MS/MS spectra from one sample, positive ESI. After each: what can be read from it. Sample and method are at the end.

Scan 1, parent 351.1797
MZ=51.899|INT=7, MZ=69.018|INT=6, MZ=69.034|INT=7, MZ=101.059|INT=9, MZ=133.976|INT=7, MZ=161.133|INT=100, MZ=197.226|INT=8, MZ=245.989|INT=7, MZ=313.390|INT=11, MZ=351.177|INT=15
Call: Low-mass fragments fit 161.133 C12H17+, 101.059 C5H9O2+, 69.034 C4H5O+. Formula candidates: C19H27O6+ (score 0.13, explains 49%). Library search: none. Elutes at 217 s.

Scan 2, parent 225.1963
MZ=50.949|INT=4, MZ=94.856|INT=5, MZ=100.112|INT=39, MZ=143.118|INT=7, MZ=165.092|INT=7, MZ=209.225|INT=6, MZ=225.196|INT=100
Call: Tentatively Dicyclohexylurea, O=C(NC1CCCCC1)NC1CCCCC1 (C13H24N2O, [M+H]+). (p = 0.62). Elutes at 244 s.
Candidates for C13H24N2O [M+H]+, with the chance of each: Dicyclohexylurea, O=C(NC1CCCCC1)NC1CCCCC1: 0.62; none of these: 0.38
Peak assignments: 225.196: C13H25N2O+ (precursor); 143.118: C7H15N2O+; 100.112: C6H14N+

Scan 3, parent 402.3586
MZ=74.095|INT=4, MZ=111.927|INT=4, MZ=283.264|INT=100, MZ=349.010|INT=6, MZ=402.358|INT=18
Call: Best ion formula, uncertain: C23H48NO4+. (p = 0.90). Elutes at 315 s.
Peak assignments: 402.358: C23H48NO4+ (precursor); 283.264: C18H35O2+

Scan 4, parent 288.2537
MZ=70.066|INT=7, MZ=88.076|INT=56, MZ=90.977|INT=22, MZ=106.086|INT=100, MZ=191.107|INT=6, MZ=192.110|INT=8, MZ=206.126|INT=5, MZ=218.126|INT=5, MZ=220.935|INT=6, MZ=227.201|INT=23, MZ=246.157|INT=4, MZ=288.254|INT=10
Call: Likely Lauryl diethanolamide, CCCCCCCCCCCC(=O)N(CCO)CCO or a close isomer (C16H33NO3, [M+H]+). Likely class: Fatty Acyls. This scan alone may not settle the call. (p = 0.88). Elutes at 276 s.
Candidates for C16H33NO3 [M+H]+, with the chance of each: Lauryl diethanolamide, CCCCCCCCCCCC(=O)N(CCO)CCO: 0.88; none of these: 0.12
Peak assignments: 288.254: C16H34NO3+ (precursor); 227.201: C14H27O2+; 106.086: C4H12NO2+; 88.076: C4H10NO+; 70.066: C4H8N+

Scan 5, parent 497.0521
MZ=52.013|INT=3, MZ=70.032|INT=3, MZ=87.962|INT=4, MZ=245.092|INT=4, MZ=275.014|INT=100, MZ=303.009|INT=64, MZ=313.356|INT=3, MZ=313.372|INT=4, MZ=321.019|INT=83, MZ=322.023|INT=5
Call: Likely O=C1Nc2ccc(Cl)cc2C(c2ccccc2Cl)=NC1OC1OC(C(=O)O)C(O)C(O)C1O or a close isomer (C21H18Cl2N2O8, [M+H]+). (p = 0.77). Elutes at 195 s.
Candidates for C21H18Cl2N2O8 [M+H]+, with the chance of each: O=C1Nc2ccc(Cl)cc2C(c2ccccc2Cl)=NC1OC1OC(C(=O)O)C(O)C(O)C1O: 0.77; none of these: 0.23
Peak assignments: 321.019: C15H11Cl2N2O2+; 303.009: C15H9Cl2N2O+; 275.014: C14H9Cl2N2+; 245.092: C13H13N2O3+

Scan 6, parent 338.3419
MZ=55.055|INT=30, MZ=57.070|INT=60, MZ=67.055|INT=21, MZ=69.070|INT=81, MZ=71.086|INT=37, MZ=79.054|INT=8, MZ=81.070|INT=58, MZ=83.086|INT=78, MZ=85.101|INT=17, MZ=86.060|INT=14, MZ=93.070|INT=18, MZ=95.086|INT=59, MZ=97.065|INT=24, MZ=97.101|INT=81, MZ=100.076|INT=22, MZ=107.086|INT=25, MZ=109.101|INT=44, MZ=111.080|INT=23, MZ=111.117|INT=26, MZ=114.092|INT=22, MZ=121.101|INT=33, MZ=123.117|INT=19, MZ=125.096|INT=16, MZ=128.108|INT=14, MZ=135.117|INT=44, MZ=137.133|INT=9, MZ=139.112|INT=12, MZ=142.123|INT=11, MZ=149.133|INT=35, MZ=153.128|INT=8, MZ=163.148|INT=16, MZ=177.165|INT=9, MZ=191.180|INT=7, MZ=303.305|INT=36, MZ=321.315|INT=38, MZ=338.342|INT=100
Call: C22H44NO+; most likely C22H43NO as [M+H]+. No structure assigned. Likely class: Fatty Acyls. (p = 0.94). Elutes at 428 s.
Peak assignments: 338.342: C22H44NO+ (precursor); 321.315: C22H41O+; 303.305: C22H39+; 177.165: C13H21+; 163.148: C12H19+; 153.128: C10H17O+; 149.133: C11H17+; 142.123: C8H16NO+; 139.112: C9H15O+; 137.133: C10H17+; 135.117: C10H15+; 128.108: C7H14NO+; 125.096: C8H13O+; 123.117: C9H15+; 121.101: C9H13+; 114.092: C6H12NO+; 111.117: C8H15+; 111.080: C7H11O+; 109.101: C8H13+; 107.086: C8H11+; 100.076: C5H10NO+; 97.101: C7H13+; 97.065: C6H9O+; 95.086: C7H11+; 93.070: C7H9+; 86.060: C4H8NO+; 85.101: C6H13+; 83.086: C6H11+; 81.070: C6H9+; 79.054: C6H7+; 71.086: C5H11+; 69.070: C5H9+; 67.055: C5H7+; 57.070: C4H9+; 55.055: C4H7+

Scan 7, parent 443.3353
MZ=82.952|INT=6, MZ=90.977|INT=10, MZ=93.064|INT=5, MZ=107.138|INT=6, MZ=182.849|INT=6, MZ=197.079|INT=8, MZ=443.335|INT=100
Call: Ion formula C23H48NaO6+; adduct and structure open. This ion alone may not settle the call. Elutes at 358 s.

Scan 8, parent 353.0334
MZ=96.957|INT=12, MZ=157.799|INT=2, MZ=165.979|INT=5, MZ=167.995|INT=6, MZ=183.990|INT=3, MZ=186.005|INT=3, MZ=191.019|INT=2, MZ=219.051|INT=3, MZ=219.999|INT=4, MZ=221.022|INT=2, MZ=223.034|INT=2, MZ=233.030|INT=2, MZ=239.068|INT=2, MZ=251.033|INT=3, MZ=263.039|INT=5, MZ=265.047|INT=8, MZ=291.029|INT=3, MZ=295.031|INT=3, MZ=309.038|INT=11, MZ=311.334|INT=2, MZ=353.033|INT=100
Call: Likely metal adduct ion. (p = 0.55). Elutes at 20 s.

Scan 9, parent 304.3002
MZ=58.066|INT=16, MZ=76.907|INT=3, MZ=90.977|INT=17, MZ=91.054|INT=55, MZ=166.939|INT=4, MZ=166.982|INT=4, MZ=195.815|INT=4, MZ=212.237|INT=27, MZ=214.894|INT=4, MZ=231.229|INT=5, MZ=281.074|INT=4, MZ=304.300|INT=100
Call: [M]+ of C21H38N; a weak lead is Benzododecinium, CCCCCCCCCCCC[N+](C)(C)Cc1ccccc1 or something close to it. The call may need more than this one scan. (p = 0.60). Elutes at 297 s.
Candidates for C21H38N [M]+, with the chance of each: Benzododecinium, CCCCCCCCCCCC[N+](C)(C)Cc1ccccc1: 0.60; none of these: 0.40
Peak assignments: 304.300: C21H38N+ (precursor); 212.237: C14H30N+; 91.054: C7H7+; 58.066: C3H8N+

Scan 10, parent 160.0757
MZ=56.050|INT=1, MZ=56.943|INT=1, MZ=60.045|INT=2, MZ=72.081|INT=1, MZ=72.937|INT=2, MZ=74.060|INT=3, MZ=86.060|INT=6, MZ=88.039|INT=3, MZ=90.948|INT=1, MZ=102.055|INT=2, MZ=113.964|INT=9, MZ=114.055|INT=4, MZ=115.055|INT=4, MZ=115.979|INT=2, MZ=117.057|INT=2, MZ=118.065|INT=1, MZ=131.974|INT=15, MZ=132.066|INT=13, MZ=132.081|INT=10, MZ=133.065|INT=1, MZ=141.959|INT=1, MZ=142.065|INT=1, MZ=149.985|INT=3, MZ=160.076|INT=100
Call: Best ion formula, uncertain: C10H10NO+. Elutes at 26 s.

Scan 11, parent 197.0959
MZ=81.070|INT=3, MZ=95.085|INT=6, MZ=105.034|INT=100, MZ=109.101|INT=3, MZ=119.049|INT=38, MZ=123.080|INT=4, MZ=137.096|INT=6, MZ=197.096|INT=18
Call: C14H13O+; most likely C14H12O as [M+H]+. No structure assigned. (p = 0.81). Elutes at 288 s.
Peak assignments: 197.096: C14H13O+ (precursor); 119.049: C8H7O+; 105.034: C7H5O+

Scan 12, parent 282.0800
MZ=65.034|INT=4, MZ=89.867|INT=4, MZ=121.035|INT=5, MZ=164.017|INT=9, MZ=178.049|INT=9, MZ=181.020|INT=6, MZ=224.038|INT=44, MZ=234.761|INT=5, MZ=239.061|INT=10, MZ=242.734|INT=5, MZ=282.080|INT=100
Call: Formula candidates: C13H16NO4S+ (score 0.81, explains 53%). If right, neutral C13H15NO4S, [M+H]+. Under C13H16NO4S+: peaks explained: 224.038 C10H10NO3S+, 178.049 C9H8NO3+, 164.017 C8H6NOS+. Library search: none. Elutes at 166 s.

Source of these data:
Species: Homo sapiens
Mass spectrometer: Q Exactive
Clinical group: osteoarthritis
Material: plasma
Dataset: 05122022 Osteoarthritis plasma
MassIVE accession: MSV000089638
